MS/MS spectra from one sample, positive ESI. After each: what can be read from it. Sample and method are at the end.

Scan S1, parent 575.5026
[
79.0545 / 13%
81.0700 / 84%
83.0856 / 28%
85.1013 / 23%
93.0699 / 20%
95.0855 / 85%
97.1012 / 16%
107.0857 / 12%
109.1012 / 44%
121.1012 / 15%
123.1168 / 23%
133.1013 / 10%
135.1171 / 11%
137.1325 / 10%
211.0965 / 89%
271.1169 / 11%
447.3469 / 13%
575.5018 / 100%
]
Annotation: Tentative formulas, best first: C37H67O4+ (97% of fragment height). If C37H67O4+: assigned ions: 447.3469 C28H47O4+, 211.0965 C11H15O4+, 137.1325 C10H17+, 135.1171 C10H15+, 133.1013 C10H13+, 123.1168 C9H15+, 121.1012 C9H13+, 109.1012 C8H13+, 107.0857 C8H11+, 97.1012 C7H13+, 95.0855 C7H11+, 93.0699 C7H9+, 85.1013 C6H13+, 83.0856 C6H11+, 81.0700 C6H9+, 79.0545 C6H7+. Observed at 5.6 min.

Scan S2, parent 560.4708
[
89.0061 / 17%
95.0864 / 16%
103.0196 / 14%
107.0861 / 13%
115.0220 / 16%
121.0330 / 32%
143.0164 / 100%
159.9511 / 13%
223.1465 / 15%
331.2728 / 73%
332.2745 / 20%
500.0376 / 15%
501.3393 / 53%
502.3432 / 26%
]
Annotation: Ion formula probably C32H66NO4S+. This scan alone may not settle the call. (p = 0.71). Observed at 5.6 min.
Assigned peaks: 89.0061 C3H5OS+ | 95.0864 C7H11+ | 107.0861 C8H11+ | 115.0220 C5H7OS+ | 143.0164 C6H7O2S+

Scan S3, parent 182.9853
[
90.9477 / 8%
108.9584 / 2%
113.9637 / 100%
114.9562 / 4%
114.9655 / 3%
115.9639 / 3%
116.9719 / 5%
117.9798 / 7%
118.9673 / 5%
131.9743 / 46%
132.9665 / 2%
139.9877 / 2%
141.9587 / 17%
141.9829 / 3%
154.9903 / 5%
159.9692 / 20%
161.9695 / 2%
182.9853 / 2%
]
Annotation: Likely inorganic or metal-containing ion. (p = 0.80). Observed at 5.6 min.

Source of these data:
Source: Zea mays with Bacillus subtilis
Acquired on: Q-Exactive
Preparation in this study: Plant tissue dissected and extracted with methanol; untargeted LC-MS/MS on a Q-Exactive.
This injection: treatment: Bacillus subtilis inoculation; material: corn plant tissue; extract: methanol
Project: Corn-Bacillus Interaction V
